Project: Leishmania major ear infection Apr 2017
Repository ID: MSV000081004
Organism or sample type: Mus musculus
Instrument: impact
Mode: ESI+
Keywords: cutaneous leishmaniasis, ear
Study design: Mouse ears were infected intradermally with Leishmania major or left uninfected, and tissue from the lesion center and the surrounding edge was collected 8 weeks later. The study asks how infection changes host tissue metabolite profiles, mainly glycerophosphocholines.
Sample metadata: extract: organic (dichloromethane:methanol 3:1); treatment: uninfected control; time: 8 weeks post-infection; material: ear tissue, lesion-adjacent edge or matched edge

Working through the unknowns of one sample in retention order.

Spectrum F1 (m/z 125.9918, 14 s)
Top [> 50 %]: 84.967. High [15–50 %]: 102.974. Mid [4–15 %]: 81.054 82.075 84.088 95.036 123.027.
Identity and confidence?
Reads as inorganic or metal-containing ion. (p = 0.80)

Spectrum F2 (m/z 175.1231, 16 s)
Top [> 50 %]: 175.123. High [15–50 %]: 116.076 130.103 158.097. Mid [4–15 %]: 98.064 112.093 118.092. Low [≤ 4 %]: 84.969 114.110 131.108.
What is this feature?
Neutral losses: NH3 to 158.097, CH3NO to 130.103. No formula scored well. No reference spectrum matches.

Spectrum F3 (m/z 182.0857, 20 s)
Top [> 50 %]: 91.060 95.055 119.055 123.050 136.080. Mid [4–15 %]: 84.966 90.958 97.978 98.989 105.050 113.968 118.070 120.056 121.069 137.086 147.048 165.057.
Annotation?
Neutral losses: H2O + NH3 to 147.048, CH2O2 to 136.080. No formula scored well. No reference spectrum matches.

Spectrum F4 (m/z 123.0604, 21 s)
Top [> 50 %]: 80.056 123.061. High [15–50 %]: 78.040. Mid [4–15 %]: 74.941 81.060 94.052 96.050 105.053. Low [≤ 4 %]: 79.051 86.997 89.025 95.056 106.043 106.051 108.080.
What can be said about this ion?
Neutral losses: HCN to 96.050, CH3NO to 78.040. No formula scored well. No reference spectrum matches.

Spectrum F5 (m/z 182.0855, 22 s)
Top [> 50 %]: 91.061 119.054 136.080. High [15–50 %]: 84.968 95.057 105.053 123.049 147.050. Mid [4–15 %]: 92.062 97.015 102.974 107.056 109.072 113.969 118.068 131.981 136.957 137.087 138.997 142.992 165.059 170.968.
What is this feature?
Neutral losses: NH3 to 165.059, CH2O2 to 136.080. No formula scored well. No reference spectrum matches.

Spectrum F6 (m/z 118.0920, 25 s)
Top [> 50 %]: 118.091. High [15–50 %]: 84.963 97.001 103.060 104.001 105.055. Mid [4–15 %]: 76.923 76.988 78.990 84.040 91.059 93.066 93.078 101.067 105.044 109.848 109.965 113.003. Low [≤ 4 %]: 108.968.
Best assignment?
Neutral losses: NH3 to 101.067. No formula scored well. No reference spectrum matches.

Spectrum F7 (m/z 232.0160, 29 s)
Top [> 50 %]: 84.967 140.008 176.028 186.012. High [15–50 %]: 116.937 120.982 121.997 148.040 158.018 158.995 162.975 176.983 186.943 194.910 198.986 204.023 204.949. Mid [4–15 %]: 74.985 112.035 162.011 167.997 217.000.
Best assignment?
Neutral losses: CO to 204.023, CH2O2 to 186.012. No formula scored well. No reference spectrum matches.

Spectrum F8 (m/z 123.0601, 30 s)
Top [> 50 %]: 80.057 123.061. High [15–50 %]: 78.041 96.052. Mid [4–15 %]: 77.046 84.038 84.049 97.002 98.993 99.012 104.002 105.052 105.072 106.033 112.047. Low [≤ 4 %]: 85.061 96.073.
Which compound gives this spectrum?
Neutral losses: NH3 to 106.033. No formula scored well. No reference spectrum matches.

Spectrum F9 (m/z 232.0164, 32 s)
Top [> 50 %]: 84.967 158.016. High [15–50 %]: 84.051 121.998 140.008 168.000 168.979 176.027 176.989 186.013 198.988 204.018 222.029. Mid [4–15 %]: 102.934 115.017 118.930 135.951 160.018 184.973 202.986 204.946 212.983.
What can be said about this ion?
Neutral losses: CH2O2 to 186.013, C2H2O3 to 158.016. No formula scored well. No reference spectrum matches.

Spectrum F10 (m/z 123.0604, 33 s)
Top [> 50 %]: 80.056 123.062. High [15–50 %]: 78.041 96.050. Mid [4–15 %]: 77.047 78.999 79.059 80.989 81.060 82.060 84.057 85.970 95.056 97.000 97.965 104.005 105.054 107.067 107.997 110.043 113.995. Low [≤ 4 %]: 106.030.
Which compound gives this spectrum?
Neutral losses: HCN to 96.050, HNCO to 80.056. No formula scored well. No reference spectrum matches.

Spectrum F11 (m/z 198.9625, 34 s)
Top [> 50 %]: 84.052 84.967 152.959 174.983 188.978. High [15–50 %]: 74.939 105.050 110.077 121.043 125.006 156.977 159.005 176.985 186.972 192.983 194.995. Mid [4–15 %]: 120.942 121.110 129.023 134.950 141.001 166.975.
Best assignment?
Neutral losses: CH2O2 to 152.959. No formula scored well. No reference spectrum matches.

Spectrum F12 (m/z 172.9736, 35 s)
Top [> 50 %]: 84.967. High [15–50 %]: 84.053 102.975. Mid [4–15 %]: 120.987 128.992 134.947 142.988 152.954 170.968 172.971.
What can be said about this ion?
Reads as inorganic or metal-containing ion. (p = 0.80)

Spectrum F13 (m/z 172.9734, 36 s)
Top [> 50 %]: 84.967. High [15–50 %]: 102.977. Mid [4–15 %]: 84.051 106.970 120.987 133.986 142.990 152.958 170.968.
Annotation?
Reads as inorganic or metal-containing ion. (p = 0.80)

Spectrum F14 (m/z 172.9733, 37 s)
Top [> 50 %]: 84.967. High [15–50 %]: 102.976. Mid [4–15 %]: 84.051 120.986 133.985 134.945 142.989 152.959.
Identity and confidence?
Reads as inorganic or metal-containing ion. (p = 0.80)

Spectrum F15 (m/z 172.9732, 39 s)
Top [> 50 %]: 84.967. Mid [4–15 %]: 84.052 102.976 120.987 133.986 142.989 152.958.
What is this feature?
Reads as inorganic or metal-containing ion. (p = 0.80)
